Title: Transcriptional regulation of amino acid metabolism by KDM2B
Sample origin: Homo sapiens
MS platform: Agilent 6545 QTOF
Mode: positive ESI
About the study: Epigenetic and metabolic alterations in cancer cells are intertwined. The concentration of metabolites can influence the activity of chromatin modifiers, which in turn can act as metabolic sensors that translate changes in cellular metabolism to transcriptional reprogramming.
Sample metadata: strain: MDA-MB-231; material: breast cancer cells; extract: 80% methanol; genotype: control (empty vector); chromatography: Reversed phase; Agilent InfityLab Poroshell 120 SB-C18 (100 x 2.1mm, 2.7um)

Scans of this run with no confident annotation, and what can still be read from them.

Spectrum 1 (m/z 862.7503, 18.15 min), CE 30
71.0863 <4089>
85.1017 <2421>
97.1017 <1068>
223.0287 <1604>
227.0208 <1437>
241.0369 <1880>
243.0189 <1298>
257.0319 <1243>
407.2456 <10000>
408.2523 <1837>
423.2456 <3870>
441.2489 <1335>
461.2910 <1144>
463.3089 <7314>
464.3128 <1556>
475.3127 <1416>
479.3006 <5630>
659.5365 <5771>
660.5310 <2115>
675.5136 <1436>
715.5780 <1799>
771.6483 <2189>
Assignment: Fragments with one fitting formula: 97.1017 C7H13+, 85.1017 C6H13+, 71.0863 C5H11+. No confident formula. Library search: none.

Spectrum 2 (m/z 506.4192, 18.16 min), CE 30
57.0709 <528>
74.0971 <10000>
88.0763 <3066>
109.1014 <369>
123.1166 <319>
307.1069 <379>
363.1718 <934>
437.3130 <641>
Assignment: Ion formula probably C31H56NO4+. This spectrum alone may not be enough to confirm it. (p = 0.71).
Peak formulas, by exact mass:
  57.0709 C4H9+

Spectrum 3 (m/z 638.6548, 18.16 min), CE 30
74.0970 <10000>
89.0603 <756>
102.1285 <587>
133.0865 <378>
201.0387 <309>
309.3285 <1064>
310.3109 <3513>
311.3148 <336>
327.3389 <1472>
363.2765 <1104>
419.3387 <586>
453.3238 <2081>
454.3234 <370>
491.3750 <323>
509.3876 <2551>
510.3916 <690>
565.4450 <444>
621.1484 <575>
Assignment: Fragments with one fitting formula: 102.1285 C6H16N+, 89.0603 C4H9O2+, 74.0970 C4H12N+. Formula candidates: C40H84N3O2+ 0.11. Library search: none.

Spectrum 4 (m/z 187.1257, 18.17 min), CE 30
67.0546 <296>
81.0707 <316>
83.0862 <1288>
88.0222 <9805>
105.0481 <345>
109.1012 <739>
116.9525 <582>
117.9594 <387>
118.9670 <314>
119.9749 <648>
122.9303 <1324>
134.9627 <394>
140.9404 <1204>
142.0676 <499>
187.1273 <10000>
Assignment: [M+H]+ of C9H18N2S; best candidate, uncertain: 3-cyclohexyl-1,1-dimethylthiourea, CN(C)C(=S)NC1CCCCC1. (p = 0.62).
Chance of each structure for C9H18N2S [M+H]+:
  3-cyclohexyl-1,1-dimethylthiourea, CN(C)C(=S)NC1CCCCC1 (0.62)
  not listed (0.38)
Peak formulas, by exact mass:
  187.1273 precursor
  109.1012 C8H13+ (loss of CH6N2S)
  88.0222 C3H6NS+ (loss of C6H13N)
  83.0862 C6H11+

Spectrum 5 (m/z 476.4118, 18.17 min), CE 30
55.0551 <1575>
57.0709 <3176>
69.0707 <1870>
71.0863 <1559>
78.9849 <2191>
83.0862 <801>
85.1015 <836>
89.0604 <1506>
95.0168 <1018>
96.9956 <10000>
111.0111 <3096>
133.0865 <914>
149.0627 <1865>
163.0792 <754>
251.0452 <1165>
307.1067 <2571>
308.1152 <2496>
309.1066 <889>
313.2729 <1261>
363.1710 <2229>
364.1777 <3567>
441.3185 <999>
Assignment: Fragments with one fitting formula: 133.0865 C6H13O3+, 89.0604 C4H9O2+, 85.1015 C6H13+, 83.0862 C6H11+, 71.0863 C5H11+, 69.0707 C5H9+. No confident formula. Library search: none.

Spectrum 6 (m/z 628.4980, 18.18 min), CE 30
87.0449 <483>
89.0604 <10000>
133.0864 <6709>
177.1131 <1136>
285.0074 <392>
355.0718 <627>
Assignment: Tentatively CCCCCCCCCCCCCCOCCOCCOCCOCCOCCOCCOCCOCCOCCO or a related isomer (C32H66O10, [M+NH4]+). (p = 0.64).
Chance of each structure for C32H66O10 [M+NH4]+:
  CCCCCCCCCCCCCCOCCOCCOCCOCCOCCOCCOCCOCCOCCO (0.64)
  not listed (0.36)
Peak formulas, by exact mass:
  177.1131 C8H17O4+
  133.0864 C6H13O3+
  89.0604 C4H9O2+
  87.0449 C4H7O2+

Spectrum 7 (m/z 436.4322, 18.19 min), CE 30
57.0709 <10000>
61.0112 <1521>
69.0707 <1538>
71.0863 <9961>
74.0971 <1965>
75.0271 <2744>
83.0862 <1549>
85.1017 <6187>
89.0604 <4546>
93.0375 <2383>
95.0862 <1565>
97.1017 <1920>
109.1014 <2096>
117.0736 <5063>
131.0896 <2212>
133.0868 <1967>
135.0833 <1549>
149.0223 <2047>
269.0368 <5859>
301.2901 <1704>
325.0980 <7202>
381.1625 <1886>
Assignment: Fragments with one fitting formula: 133.0868 C6H13O3+, 109.1014 C8H13+, 97.1017 C7H13+, 95.0862 C7H11+, 89.0604 C4H9O2+, 85.1017 C6H13+, 83.0862 C6H11+, 74.0971 C4H12N+, 71.0863 C5H11+, 69.0707 C5H9+. No confident formula. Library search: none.

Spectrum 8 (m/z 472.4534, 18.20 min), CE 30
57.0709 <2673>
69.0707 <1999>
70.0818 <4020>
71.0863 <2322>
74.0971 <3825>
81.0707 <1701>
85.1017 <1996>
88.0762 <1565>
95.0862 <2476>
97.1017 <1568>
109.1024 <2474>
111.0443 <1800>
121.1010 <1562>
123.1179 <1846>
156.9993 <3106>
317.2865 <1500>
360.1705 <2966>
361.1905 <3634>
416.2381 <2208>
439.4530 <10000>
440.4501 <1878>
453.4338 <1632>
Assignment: Fragments with one fitting formula: 121.1010 C9H13+, 111.0443 C6H7O2+, 97.1017 C7H13+, 95.0862 C7H11+, 88.0762 C4H10NO+, 85.1017 C6H13+, 81.0707 C6H9+, 74.0971 C4H12N+, 71.0863 C5H11+, 69.0707 C5H9+. No confident formula. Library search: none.

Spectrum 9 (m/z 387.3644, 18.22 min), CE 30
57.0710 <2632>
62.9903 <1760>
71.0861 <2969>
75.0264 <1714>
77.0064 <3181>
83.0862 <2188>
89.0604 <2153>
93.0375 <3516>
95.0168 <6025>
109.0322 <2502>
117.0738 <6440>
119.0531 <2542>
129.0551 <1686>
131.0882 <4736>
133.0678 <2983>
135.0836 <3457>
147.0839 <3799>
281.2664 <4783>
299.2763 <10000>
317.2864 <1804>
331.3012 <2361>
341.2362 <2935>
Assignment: Fragments with one fitting formula: 129.0551 C6H9O3+, 89.0604 C4H9O2+, 83.0862 C6H11+, 71.0861 C5H11+. No confident formula. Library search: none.

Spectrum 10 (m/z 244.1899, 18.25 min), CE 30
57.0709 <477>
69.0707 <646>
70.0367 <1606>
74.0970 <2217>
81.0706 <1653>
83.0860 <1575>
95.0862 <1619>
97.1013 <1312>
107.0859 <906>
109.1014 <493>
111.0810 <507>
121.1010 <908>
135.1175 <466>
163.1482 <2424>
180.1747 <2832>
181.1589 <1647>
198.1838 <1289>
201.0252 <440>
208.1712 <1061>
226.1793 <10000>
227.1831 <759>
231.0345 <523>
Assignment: C13H26NO3+; most likely C13H25NO3 as [M+H]+. No structure assigned. (p = 0.94).
Chance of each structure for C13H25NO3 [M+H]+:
  13-amino-13-oxotridecanoic acid, NC(=O)CCCCCCCCCCCC(=O)O (in silico) (0.21)
  not listed (0.79)
Peak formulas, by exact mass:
  208.1712 C13H22NO+ (loss of 2 H2O)
  181.1589 C12H21O+ (loss of CH5NO2)
  180.1747 C12H22N+ (loss of CH2O2 + H2O)
  163.1482 C12H19+ (loss of CH7NO3)
  135.1175 C10H15+
  121.1010 C9H13+
  111.0810 C7H11O+
  109.1014 C8H13+
  107.0859 C8H11+
  97.1013 C7H13+
  95.0862 C7H11+
  83.0860 C6H11+
  81.0706 C6H9+
  74.0970 C4H12N+
  69.0707 C5H9+
  57.0709 C4H9+

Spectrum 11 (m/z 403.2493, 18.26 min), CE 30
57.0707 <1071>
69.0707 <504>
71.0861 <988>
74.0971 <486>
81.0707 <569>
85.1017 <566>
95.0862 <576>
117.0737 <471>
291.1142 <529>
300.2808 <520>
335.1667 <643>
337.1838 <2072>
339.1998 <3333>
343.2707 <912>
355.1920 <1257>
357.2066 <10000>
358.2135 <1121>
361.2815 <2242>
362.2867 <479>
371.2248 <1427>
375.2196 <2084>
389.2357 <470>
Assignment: Precursor loses C2H4 to 375.2196, CH4O to 371.2248. Fragments with one fitting formula: 95.0862 C7H11+, 85.1017 C6H13+, 81.0707 C6H9+, 71.0861 C5H11+, 69.0707 C5H9+, 57.0707 C4H9+. No confident formula. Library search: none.

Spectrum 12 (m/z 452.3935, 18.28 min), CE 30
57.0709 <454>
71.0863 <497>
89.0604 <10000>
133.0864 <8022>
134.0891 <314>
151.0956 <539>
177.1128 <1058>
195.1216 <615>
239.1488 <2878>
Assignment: [M+NH4]+ of C24H50O6; probably CCCCCCCCCCCCCCOCCOCCOCCOCCOCCO or a near isomer. (p = 0.74).
Chance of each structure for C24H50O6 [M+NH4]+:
  CCCCCCCCCCCCCCOCCOCCOCCOCCOCCO (0.74)
  not listed (0.26)
Peak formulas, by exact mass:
  239.1488 C10H23O6+
  71.0863 C5H11+
  57.0709 C4H9+

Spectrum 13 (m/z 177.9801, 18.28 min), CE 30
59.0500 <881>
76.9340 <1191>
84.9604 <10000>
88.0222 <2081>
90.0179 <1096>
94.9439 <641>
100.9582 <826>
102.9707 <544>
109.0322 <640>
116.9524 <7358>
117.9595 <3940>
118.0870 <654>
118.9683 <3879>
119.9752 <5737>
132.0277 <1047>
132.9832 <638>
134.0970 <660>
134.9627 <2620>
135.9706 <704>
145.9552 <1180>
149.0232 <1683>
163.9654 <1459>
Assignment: Reads as inorganic or metal-containing ion. (p = 0.80)

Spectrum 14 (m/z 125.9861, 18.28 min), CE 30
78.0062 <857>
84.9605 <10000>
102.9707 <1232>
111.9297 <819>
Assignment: Reads as inorganic or metal-containing ion. (p = 0.65)

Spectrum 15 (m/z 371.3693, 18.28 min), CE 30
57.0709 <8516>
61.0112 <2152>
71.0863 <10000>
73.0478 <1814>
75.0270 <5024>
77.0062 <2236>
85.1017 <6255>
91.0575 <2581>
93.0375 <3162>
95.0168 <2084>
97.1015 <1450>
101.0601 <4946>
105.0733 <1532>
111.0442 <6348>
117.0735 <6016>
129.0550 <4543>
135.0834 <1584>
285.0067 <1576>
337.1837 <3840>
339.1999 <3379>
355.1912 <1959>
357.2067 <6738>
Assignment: Fragments with one fitting formula: 129.0550 C6H9O3+, 111.0442 C6H7O2+, 101.0601 C5H9O2+, 97.1015 C7H13+, 85.1017 C6H13+, 71.0863 C5H11+. No confident formula. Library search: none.

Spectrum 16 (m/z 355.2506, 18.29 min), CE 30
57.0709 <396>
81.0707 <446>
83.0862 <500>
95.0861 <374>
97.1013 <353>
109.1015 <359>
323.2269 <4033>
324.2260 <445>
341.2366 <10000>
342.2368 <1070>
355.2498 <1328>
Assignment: Precursor loses CH4O to 323.2269. Fragments with one fitting formula: 83.0862 C6H11+. No confident formula. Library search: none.

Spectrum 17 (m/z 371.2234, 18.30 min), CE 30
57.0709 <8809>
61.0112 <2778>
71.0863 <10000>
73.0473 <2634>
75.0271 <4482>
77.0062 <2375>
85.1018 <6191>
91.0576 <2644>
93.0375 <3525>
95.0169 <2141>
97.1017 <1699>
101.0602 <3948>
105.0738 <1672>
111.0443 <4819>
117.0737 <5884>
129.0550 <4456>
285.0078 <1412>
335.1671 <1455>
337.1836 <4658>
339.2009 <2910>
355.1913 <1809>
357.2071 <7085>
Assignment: Fragments with one fitting formula: 129.0550 C6H9O3+, 111.0443 C6H7O2+, 101.0602 C5H9O2+, 97.1017 C7H13+, 85.1018 C6H13+, 71.0863 C5H11+. No confident formula. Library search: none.

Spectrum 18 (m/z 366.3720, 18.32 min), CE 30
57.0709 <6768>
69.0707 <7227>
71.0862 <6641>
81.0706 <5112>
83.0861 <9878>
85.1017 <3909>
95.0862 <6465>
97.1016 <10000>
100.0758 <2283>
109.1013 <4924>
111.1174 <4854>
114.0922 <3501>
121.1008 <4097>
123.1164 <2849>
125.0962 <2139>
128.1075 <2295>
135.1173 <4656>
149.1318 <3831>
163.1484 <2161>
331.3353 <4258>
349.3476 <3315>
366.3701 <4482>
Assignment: C24H48NO+; most likely C24H47NO as [M+H]+. No structure assigned. (p = 0.95).
Peak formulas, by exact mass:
  366.3701 precursor
  349.3476 C24H45O+ (loss of NH3)
  163.1484 C12H19+
  135.1173 C10H15+
  128.1075 C7H14NO+
  125.0962 C8H13O+
  123.1164 C9H15+
  121.1008 C9H13+
  114.0922 C6H12NO+
  111.1174 C8H15+
  109.1013 C8H13+
  100.0758 C5H10NO+
  97.1016 C7H13+
  95.0862 C7H11+
  85.1017 C6H13+
  83.0861 C6H11+
  81.0706 C6H9+
  71.0862 C5H11+
  69.0707 C5H9+
  57.0709 C4H9+

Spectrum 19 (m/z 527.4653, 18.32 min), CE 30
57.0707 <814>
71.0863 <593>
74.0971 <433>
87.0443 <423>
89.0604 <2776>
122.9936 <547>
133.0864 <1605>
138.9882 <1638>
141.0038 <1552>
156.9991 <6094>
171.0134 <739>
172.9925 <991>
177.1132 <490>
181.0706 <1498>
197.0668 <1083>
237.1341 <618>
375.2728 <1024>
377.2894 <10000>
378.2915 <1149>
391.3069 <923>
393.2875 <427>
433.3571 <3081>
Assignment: Fragments with one fitting formula: 133.0864 C6H13O3+, 89.0604 C4H9O2+, 71.0863 C5H11+. No confident formula. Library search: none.

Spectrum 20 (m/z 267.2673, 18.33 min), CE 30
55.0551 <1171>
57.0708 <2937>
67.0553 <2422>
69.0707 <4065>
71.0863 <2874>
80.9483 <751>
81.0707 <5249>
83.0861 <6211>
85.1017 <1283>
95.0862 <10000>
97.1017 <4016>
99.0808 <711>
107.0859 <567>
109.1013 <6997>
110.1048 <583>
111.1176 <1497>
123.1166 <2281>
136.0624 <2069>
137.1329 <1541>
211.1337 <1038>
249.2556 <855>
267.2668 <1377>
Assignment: Tentatively the lipid FOH 18:2 (C18H34O, [M+H]+). (p = 0.53).
Peak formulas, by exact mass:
  267.2668 precursor
  137.1329 C10H17+
  123.1166 C9H15+
  111.1176 C8H15+
  109.1013 C8H13+
  107.0859 C8H11+
  99.0808 C6H11O+
  97.1017 C7H13+
  95.0862 C7H11+
  85.1017 C6H13+
  83.0861 C6H11+
  81.0707 C6H9+
  71.0863 C5H11+
  69.0707 C5H9+
  67.0553 C5H7+
  57.0708 C4H9+
  55.0551 C4H7+

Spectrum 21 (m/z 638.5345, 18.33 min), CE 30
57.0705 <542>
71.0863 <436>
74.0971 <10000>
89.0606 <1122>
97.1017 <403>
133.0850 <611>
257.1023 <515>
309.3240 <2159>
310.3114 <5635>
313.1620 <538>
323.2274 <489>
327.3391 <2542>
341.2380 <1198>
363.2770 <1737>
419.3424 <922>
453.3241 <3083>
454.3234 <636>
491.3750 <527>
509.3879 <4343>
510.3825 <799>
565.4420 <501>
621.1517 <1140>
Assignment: Fragments with one fitting formula: 89.0606 C4H9O2+, 74.0971 C4H12N+, 57.0705 C4H9+. No confident formula. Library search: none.

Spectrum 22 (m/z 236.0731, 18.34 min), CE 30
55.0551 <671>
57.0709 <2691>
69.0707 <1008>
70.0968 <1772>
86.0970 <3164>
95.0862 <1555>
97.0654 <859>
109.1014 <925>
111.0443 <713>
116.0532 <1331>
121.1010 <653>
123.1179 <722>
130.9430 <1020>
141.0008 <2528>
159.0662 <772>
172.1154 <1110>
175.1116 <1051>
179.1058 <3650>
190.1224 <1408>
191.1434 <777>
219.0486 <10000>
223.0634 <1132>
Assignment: Tentatively Diphenylsulfone, O=S(=O)(c1ccccc1)c1ccccc1 or a related isomer (C12H10O2S, [M+NH4]+). (p = 0.61).
Chance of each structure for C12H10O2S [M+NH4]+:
  Diphenylsulfone, O=S(=O)(c1ccccc1)c1ccccc1 (0.31)
  not listed (0.69)
Peak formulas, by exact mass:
  219.0486 C12H11O2S+ (loss of NH3)
  141.0008 C6H5O2S+ (loss of C6H9N)
  121.1010 C9H13+
  111.0443 C6H7O2+
  97.0654 C6H9O+
  95.0862 C7H11+
  69.0707 C5H9+
  57.0709 C4H9+
  55.0551 C4H7+
